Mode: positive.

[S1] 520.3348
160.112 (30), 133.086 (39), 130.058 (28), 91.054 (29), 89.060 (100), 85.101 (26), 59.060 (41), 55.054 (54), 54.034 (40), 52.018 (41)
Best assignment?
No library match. Formula candidates: C23H46N5O8+ 0.10. By mass alone: 160.112 C11H14N+, 133.086 C6H13O3+, 91.054 C7H7+, 89.060 C4H9O2+, 85.101 C6H13+, 59.060 C2H7N2+, 55.054 C4H7+, 54.034 C3H4N+, 52.018 C3H2N+.

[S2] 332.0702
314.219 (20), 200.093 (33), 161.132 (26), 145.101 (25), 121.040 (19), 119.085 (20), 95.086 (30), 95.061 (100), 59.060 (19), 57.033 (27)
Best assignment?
Tentatively Piroxicam, CN1C(C(=O)Nc2ccccn2)=C(O)c2ccccc2S1(=O)=O (C15H13N3O4S, [M+H]+).

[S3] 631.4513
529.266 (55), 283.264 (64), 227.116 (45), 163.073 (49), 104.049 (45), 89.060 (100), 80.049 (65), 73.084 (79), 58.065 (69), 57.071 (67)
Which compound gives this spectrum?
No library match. Formula: undetermined. By mass alone: 104.049 C7H6N+, 89.060 C4H9O2+, 80.049 C5H6N+, 58.065 C3H8N+.

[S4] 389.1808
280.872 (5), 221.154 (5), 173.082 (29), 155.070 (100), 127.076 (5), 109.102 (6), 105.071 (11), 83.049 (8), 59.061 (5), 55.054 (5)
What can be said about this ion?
[M+H]+ of C18H28O9; a weak lead is 1,4,7,14,17-pentaoxacyclotricosane-8,13,18,23-tetrone, O=C1CCCCC(=O)OCCOC(=O)CCCCC(=O)OCCOCCO1 or something close to it. Class: Carboxylic acids and derivatives.
Chance of each structure: 1,4,7,14,17-pentaoxacyclotricosane-8,13,18,23-tetrone, O=C1CCCCC(=O)OCCOC(=O)CCCCC(=O)OCCOCCO1 as [M+H]+, p=0.21; O=C(CCCCC(=O)OCCOC(=O)CCCCC(=O)OCCO)OCCO as [M+H-H2O]+, p=0.05; O=C(O)CCCCC(=O)OCCOCCOCCOC(=O)CCCCC(=O)O as [M+H-H2O]+, p=0.04; something else, p=0.70
Peak formulas, by exact mass: 221.154 = C14H21O2+; 173.082 = C8H13O4+; 155.070 = C8H11O3+; 127.076 = C7H11O2+; 109.102 = C8H13+; 105.071 = C8H9+; 83.049 = C5H7O+; 55.054 = C4H7+

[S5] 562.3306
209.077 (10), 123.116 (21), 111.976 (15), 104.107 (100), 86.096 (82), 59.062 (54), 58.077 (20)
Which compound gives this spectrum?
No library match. Formula: undetermined. By mass alone: 123.116 C9H15+, 104.107 C5H14NO+, 86.096 C5H12N+.

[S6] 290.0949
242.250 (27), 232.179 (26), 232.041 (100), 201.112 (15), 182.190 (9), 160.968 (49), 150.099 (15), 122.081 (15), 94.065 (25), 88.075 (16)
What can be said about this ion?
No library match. Formula: undetermined. By mass alone: 122.081 C4H12NO3+, 94.065 C6H8N+, 88.075 C4H10NO+.

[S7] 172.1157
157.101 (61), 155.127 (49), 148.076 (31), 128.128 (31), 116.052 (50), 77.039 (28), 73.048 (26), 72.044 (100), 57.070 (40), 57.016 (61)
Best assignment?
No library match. Formula: undetermined. Mass differences fit C4H8 to 116.052. By mass alone: 57.070 C4H9+.

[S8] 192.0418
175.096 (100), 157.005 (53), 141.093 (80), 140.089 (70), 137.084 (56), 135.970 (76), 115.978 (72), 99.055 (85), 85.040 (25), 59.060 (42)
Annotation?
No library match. Formula: undetermined. Mass differences fit H2O + NH3 to 157.005. By mass alone: 99.055 C4H7N2O+, 59.060 C2H7N2+.

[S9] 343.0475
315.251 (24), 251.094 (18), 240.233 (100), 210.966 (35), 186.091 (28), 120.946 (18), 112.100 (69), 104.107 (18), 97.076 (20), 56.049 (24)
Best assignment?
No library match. Formula: undetermined. By mass alone: 104.107 C5H14NO+, 97.076 C5H9N2+, 56.049 C3H6N+.

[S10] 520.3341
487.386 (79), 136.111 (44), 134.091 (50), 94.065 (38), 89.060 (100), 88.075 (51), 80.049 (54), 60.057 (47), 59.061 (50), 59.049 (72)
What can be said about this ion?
Tentative composition C22H50NO12+.
Peak formulas, by exact mass: 89.060 = C4H9O2+; 59.049 = C3H7O+

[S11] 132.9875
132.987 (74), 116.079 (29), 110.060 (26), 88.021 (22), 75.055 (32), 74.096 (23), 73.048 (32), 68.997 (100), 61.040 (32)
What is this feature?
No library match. Formula: undetermined.

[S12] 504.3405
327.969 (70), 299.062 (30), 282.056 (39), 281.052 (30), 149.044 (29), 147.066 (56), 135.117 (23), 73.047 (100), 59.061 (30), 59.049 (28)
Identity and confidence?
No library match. Formula: undetermined. By mass alone: 135.117 C10H15+, 59.061 C2H7N2+, 59.049 C3H7O+.

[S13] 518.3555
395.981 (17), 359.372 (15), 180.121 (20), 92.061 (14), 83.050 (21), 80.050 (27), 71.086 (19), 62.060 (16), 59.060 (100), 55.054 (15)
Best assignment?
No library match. Formula: undetermined. By mass alone: 83.050 C5H7O+, 80.050 C5H6N+, 71.086 C5H11+, 62.060 C2H8NO+, 59.060 C2H7N2+, 55.054 C4H7+.

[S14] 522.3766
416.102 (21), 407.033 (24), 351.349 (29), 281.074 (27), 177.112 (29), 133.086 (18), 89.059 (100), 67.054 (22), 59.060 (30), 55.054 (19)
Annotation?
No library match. Formula: undetermined. By mass alone: 133.086 C6H13O3+, 89.059 C4H9O2+, 67.054 C5H7+, 59.060 C2H7N2+, 55.054 C4H7+.

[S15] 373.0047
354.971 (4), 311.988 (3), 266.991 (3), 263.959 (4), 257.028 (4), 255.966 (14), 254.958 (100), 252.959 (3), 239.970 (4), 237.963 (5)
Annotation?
Likely inorganic or metal-containing ion.

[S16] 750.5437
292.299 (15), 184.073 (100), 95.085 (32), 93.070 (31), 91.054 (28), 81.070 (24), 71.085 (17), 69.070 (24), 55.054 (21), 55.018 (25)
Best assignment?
Tentative composition C43H77NO7P+. Class: Glycerophospholipids.
Peak formulas, by exact mass: 292.299 = C20H38N+; 184.073 = C5H15NO4P+; 95.085 = C7H11+; 93.070 = C7H9+; 91.054 = C7H7+; 81.070 = C6H9+; 71.085 = C5H11+; 69.070 = C5H9+; 55.054 = C4H7+; 55.018 = C3H3O+

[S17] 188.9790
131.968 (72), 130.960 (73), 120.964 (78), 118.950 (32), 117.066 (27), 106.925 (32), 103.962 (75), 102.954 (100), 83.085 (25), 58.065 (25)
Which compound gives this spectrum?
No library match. Formula candidates: C5H5N2O2S2+ 0.29.

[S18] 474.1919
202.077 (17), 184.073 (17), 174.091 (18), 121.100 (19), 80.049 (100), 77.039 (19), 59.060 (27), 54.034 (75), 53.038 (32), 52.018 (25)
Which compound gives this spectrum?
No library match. Formula: undetermined. By mass alone: 80.049 C5H6N+, 77.039 C6H5+, 59.060 C2H7N2+, 54.034 C3H4N+, 53.038 C4H5+, 52.018 C3H2N+.

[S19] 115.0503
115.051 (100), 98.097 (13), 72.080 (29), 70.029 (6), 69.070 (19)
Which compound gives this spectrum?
Tentative composition C4H7N2O2+.

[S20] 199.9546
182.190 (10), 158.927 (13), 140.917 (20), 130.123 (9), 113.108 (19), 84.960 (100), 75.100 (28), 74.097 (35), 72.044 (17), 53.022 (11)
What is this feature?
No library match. Formula: undetermined.

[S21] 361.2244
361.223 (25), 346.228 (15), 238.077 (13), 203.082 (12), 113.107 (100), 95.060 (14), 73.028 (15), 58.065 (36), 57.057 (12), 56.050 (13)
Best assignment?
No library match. Formula candidates: C19H29N4O3+ 0.09. By mass alone: 113.107 C6H13N2+, 95.060 C5H7N2+, 73.028 C3H5O2+, 58.065 C3H8N+, 56.050 C3H6N+.

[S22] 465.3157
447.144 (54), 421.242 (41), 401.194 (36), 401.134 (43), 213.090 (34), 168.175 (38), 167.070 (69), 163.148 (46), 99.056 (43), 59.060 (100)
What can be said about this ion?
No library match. Formula: undetermined. By mass alone: 168.175 C11H22N+, 163.148 C12H19+, 99.056 C4H7N2O+, 59.060 C2H7N2+.

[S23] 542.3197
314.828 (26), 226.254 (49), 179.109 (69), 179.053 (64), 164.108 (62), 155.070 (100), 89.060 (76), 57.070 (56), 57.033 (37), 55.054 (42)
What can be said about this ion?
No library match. Formula: undetermined. By mass alone: 164.108 C10H14NO+, 155.070 C8H11O3+, 89.060 C4H9O2+, 57.070 C4H9+, 57.033 C3H5O+, 55.054 C4H7+.

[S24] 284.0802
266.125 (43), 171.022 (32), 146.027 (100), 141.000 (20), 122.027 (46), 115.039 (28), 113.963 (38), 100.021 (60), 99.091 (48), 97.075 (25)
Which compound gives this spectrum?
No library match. Formula: undetermined. Mass differences fit C6H10O5 to 122.027. By mass alone: 115.039 C5H7O3+, 99.091 C5H11N2+, 97.075 C5H9N2+.

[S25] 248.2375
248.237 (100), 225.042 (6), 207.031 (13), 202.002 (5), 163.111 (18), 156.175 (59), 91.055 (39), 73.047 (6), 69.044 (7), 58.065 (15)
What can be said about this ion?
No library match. Formula: undetermined. By mass alone: 156.175 C10H22N+, 58.065 C3H8N+.

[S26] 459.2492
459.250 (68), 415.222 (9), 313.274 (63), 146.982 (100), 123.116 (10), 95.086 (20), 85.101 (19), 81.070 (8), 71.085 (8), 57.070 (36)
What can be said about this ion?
Tentative composition C21H41NaO7P+.
Chance of each structure for C21H41O7P [M+Na]+: CCCCCCCCCCCCCCCC(=O)OCC(O)COP1(=O)OCCO1 (in silico), p=0.12; something else, p=0.88
Peak formulas, by exact mass: 459.250 = C21H41NaO7P+ precursor; 415.222 = C19H37NaO6P+ (loss of C2H4O); 313.274 = C19H37O3+; 146.982 = C2H5NaO4P+; 123.116 = C9H15+; 95.086 = C7H11+; 85.101 = C6H13+; 81.070 = C6H9+; 71.085 = C5H11+; 57.070 = C4H9+

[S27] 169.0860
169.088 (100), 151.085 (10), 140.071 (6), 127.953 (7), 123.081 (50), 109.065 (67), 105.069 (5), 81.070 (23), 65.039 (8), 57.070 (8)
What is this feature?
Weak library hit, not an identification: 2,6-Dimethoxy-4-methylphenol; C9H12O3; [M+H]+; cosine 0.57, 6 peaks. Formula candidates: C9H13O3+ 0.88. Top candidate: [M+H]+ of C9H12O3. Under C9H13O3+: peaks explained: 123.081 C8H11O+, 109.065 C7H9O+, 105.069 C8H9+, 81.070 C6H9+, 65.039 C5H5+, 57.070 C4H9+. Mass differences fit CH2O2 to 123.081, C2H4O2 to 109.065.

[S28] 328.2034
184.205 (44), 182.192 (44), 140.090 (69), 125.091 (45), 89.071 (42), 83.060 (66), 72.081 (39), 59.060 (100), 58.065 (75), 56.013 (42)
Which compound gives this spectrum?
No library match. Formula: undetermined. By mass alone: 89.071 C3H9N2O+, 83.060 C4H7N2+, 72.081 C4H10N+, 59.060 C2H7N2+, 58.065 C3H8N+, 56.013 C2H2NO+.

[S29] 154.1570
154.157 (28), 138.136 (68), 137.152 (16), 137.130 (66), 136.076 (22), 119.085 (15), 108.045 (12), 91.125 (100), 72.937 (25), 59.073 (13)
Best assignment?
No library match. Formula: undetermined. Mass differences fit NH3 to 137.130.

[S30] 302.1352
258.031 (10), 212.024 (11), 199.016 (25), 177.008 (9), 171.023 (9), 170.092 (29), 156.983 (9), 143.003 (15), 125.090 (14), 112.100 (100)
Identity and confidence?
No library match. Formula: undetermined. Mass differences fit C5H8O4 to 170.092. By mass alone: 170.092 C7H12N3O2+.

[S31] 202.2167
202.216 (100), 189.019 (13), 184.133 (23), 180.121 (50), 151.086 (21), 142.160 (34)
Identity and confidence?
Tentative composition C12H28NO+.

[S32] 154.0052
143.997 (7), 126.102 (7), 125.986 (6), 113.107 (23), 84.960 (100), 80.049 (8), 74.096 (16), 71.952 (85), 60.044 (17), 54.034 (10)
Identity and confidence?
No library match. Formula: undetermined. By mass alone: 54.034 C3H4N+.

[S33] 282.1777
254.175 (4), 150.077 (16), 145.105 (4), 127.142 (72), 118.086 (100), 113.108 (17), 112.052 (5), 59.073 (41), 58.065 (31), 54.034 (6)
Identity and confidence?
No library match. Formula: undetermined. By mass alone: 118.086 C5H12NO2+, 113.108 C6H13N2+, 58.065 C3H8N+, 54.034 C3H4N+.

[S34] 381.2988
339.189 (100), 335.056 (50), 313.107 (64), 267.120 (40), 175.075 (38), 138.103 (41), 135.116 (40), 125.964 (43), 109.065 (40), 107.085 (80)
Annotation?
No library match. Formula: undetermined. By mass alone: 135.116 C10H15+, 109.065 C7H9O+, 107.085 C8H11+.
